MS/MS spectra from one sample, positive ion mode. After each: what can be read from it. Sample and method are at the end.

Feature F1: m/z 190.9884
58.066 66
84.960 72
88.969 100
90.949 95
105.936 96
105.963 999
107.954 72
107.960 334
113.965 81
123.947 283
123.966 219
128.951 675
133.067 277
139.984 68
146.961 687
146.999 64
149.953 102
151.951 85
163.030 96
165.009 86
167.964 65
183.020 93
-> Reads as inorganic or metal-containing ion. Confidence 0.80. RT = 0.4 min

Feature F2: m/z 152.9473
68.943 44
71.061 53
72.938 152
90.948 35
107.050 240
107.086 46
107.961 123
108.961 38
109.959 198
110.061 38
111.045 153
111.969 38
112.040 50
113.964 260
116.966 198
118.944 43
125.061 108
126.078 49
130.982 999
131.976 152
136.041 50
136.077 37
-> No annotation. RT = 0.6 min

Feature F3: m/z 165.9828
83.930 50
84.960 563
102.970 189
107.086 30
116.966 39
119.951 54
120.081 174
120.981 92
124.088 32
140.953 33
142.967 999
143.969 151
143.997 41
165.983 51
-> Reads as inorganic or metal-containing ion. Confidence 0.80. RT = 0.1 min

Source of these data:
Instrument: Q-Exactive
Study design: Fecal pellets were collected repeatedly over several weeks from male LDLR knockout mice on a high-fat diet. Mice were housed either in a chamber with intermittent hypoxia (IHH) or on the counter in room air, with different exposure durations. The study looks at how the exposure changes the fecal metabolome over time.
Run type: blank
Title: Mouse Fecal Metabolites
